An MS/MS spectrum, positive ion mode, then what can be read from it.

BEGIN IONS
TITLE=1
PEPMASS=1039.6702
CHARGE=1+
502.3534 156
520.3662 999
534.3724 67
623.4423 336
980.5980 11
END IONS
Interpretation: Tentative composition C52H101N2O14P2+. This scan alone may not settle the call. Some main peaks are unassigned, so the spectrum may be mixed. tR 6.9 min.

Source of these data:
Organism: Homo sapiens
Mass spectrometer: LTQ Velos ETD
Preparation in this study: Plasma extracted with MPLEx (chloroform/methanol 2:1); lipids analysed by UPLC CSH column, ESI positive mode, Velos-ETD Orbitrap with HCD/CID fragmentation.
Method: LC-MS/MS lipidomics, positive mode
Material: blood plasma
Clinical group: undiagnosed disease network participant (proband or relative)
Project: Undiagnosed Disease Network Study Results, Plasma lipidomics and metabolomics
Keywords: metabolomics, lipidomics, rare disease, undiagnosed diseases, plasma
